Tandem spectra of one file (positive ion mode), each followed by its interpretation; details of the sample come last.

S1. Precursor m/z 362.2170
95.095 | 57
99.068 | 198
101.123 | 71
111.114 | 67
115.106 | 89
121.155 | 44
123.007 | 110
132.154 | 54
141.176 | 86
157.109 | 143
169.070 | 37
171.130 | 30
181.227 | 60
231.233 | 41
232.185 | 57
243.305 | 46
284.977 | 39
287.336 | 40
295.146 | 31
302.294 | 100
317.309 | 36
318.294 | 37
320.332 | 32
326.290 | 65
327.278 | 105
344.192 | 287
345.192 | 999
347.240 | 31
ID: Ion C17H32NO7+, likely [M+NH4]+ of C17H28O7; structure open. A better scan would help confirm this. Retention 937 s.
Fragment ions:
- 231.233: C14H31O2+
- 345.192: C17H29O7+

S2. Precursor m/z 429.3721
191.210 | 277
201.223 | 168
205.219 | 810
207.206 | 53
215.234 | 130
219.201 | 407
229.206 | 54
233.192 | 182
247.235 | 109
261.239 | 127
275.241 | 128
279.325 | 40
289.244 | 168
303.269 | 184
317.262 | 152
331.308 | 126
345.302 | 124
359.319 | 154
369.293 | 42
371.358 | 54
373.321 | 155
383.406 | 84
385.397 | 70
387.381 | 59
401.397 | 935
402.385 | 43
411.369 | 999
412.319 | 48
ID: Tentative composition C29H49O2+. Some main peaks are unassigned, so the spectrum may be mixed. Retention 954 s.

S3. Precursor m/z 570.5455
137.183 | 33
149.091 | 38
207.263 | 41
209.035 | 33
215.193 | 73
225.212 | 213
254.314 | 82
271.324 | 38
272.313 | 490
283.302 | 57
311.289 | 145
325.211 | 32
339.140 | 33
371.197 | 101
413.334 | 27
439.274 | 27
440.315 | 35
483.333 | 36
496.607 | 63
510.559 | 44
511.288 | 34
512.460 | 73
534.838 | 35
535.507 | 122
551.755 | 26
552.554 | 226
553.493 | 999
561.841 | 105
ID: Tentative composition C35H72NO4+. Retention 976 s.

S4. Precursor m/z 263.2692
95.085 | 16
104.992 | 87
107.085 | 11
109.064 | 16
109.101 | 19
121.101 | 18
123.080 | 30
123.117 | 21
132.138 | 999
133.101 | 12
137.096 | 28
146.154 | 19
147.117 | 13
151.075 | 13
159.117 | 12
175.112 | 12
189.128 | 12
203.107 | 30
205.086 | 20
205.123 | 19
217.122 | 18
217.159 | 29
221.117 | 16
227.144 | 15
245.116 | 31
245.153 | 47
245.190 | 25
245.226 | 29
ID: Tentative composition C14H35N2O2+. Retention 954 s.
Fragment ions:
- 132.138: C7H18NO+

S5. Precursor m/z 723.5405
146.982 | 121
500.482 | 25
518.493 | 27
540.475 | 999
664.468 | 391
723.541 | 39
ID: A weak lead: SM 34:2;O2, C39H77N2O6P, [M+Na]+. Retention 989 s.
Fragment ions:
- 146.982: C2H5NaO4P+
- 664.468: C36H68NNaO6P+
- 723.541: C39H77N2NaO6P+ (precursor)

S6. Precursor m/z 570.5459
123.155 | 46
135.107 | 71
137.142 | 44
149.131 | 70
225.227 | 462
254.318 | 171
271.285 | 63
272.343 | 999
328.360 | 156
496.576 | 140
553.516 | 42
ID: Tentative composition C35H72NO4+. Retention 962 s.

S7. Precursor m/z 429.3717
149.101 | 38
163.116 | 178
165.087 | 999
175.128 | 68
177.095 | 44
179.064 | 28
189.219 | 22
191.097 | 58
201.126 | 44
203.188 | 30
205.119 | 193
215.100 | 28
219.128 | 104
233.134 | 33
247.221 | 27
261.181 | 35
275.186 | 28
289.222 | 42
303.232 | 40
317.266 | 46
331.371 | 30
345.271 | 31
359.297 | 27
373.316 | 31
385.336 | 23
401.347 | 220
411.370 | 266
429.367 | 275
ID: The ion is C29H49O2+. A better scan would help confirm this. Some main peaks are unassigned, so the spectrum may be mixed. Retention 962 s.

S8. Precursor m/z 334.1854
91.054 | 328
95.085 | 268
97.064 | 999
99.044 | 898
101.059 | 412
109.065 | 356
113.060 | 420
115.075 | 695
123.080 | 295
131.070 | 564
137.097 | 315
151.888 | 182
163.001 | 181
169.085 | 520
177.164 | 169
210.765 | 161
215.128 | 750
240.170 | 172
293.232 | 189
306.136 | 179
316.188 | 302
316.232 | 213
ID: Tentative composition C15H28NO7+. A better scan would help confirm this. Retention 935 s.
Fragment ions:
- 91.054: C7H7+
- 95.085: C7H11+
- 97.064: C6H9O+
- 99.044: C5H7O2+
- 101.059: C5H9O2+
- 109.065: C7H9O+
- 113.060: C6H9O2+
- 115.075: C6H11O2+
- 123.080: C8H11O+
- 131.070: C6H11O3+
- 137.097: C9H13O+
- 169.085: C9H13O3+
- 177.164: C13H21+
- 215.128: C11H19O4+

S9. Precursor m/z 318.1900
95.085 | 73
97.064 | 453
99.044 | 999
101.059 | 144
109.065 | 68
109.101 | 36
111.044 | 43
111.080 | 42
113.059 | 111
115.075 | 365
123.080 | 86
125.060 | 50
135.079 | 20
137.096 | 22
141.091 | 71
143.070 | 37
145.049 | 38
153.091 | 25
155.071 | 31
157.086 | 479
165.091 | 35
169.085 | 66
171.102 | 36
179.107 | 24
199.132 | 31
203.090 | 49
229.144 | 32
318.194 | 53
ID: Ion C15H28NO6+, likely [M+NH4]+ of C15H24O6; structure open. Retention 950 s.
Candidates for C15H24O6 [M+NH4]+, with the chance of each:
- CC=COC1C(C2COC(C)(C)O2)OC2OC(C)(C)OC21, p=11%
- something else, p=89%
Fragment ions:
- 95.085: C7H11+
- 97.064: C6H9O+
- 99.044: C5H7O2+
- 101.059: C5H9O2+
- 109.065: C7H9O+
- 111.044: C6H7O2+
- 111.080: C7H11O+
- 113.059: C6H9O2+
- 115.075: C6H11O2+
- 123.080: C8H11O+
- 125.060: C7H9O2+
- 141.091: C8H13O2+
- 157.086: C8H13O3+
- 169.085: C9H13O3+
- 203.090: C9H15O5+
- 318.194: C15H28NO6+ (precursor)

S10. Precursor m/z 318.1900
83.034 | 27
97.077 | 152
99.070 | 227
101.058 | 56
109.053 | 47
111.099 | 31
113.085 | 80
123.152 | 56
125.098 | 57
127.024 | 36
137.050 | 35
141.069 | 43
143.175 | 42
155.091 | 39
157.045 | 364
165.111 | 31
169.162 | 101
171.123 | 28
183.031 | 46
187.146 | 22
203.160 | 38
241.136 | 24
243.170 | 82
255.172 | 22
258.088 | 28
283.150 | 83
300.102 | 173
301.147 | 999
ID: The ion is C15H28NO6+. A better scan would help confirm this. Some main peaks are unassigned, so the spectrum may be mixed. Retention 939 s.

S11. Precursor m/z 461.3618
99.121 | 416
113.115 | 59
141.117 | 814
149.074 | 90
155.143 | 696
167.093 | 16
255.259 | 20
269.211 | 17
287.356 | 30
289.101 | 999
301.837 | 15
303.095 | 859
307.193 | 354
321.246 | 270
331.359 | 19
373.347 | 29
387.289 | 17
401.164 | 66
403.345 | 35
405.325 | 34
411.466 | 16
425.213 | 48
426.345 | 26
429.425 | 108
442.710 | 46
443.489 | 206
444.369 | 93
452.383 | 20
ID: The ion is C29H49O4+. A better scan would help confirm this. Some main peaks are unassigned, so the spectrum may be mixed. Retention 996 s.

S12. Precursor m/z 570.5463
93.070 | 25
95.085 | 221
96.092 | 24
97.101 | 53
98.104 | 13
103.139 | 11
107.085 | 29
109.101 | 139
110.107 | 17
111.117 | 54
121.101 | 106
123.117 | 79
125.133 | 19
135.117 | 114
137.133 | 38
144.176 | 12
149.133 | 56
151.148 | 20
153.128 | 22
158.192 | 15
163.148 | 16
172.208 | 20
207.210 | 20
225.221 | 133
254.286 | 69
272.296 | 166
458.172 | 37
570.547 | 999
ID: By mass alone: 163.148 C12H19+, 153.128 C10H17O+, 151.148 C11H19+, 149.133 C11H17+, 137.133 C10H17+, 135.117 C10H15+, 125.133 C9H17+, 123.117 C9H15+, 121.101 C9H13+, 111.117 C8H15+, 109.101 C8H13+, 107.085 C8H11+, 97.101 C7H13+, 95.085 C7H11+, 93.070 C7H9+. No confident formula. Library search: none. Retention 951 s.

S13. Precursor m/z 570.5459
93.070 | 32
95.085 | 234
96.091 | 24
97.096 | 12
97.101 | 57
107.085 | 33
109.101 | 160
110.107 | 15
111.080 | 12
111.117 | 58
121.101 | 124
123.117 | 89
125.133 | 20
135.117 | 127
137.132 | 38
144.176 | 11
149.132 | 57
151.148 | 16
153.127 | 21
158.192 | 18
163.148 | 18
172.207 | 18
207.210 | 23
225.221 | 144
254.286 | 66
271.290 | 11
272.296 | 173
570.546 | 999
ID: By mass alone: 163.148 C12H19+, 153.127 C10H17O+, 151.148 C11H19+, 149.132 C11H17+, 137.132 C10H17+, 135.117 C10H15+, 125.133 C9H17+, 123.117 C9H15+, 121.101 C9H13+, 111.117 C8H15+, 111.080 C7H11O+, 109.101 C8H13+, 107.085 C8H11+, 97.101 C7H13+, 95.085 C7H11+, 93.070 C7H9+. No confident formula. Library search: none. Retention 962 s.

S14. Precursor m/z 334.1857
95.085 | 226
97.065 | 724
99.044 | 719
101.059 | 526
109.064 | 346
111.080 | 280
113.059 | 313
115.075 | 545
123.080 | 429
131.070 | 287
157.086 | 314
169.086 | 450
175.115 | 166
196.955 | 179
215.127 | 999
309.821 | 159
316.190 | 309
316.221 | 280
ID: Tentative composition C15H28NO7+. This spectrum alone may not be enough to confirm it. Retention 970 s.
Fragment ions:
- 95.085: C7H11+
- 97.065: C6H9O+
- 99.044: C5H7O2+
- 101.059: C5H9O2+
- 109.064: C7H9O+
- 111.080: C7H11O+
- 113.059: C6H9O2+
- 115.075: C6H11O2+
- 123.080: C8H11O+
- 131.070: C6H11O3+
- 157.086: C8H13O3+
- 169.086: C9H13O3+
- 215.127: C11H19O4+

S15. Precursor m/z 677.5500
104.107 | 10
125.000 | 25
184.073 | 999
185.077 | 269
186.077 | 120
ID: Likely inorganic or metal-containing ion. A better scan would help confirm this. Retention 958 s.

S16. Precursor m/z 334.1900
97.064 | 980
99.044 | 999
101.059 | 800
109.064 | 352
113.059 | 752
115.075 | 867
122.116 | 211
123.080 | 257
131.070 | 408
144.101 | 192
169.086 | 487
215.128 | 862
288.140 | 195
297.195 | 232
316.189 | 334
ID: By mass alone: 169.086 C9H13O3+, 131.070 C6H11O3+, 123.080 C8H11O+, 115.075 C6H11O2+, 113.059 C6H9O2+, 99.044 C5H7O2+. No confident formula. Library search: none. Retention 946 s.

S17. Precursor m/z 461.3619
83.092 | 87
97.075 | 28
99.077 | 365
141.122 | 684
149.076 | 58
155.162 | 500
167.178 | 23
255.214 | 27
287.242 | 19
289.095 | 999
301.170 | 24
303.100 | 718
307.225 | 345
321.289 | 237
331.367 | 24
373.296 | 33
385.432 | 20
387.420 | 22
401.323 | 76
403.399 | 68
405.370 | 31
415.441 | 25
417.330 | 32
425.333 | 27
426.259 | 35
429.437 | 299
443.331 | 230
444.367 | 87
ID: Tentative composition C29H49O4+. A better scan would help confirm this. Some main peaks are unassigned, so the spectrum may be mixed. Retention 986 s.

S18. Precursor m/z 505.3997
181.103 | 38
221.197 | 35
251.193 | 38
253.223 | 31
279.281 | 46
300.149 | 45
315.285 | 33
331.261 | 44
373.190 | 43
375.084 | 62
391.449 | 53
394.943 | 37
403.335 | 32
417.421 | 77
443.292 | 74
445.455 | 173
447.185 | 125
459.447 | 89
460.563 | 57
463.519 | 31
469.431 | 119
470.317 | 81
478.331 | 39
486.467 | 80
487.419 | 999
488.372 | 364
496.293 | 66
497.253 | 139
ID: Tentative composition C30H53N2O4+. A better scan would help confirm this. Retention 957 s.

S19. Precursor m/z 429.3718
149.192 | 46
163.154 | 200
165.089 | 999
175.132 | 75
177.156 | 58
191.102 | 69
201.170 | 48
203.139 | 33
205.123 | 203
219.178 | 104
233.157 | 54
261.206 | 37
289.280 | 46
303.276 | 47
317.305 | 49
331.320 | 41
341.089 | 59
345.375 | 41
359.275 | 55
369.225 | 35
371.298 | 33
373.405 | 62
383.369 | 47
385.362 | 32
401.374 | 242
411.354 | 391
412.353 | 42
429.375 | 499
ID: Tentative composition C29H49O2+. Some main peaks are unassigned, so the spectrum may be mixed. Retention 974 s.

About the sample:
Species: Homo sapiens
Acquired on: LTQ Velos ETD
Study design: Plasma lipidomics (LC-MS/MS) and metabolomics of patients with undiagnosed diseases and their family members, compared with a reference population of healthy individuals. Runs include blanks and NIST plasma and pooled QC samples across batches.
Method: LC-MS/MS lipidomics, positive mode
Material: blood plasma
Project: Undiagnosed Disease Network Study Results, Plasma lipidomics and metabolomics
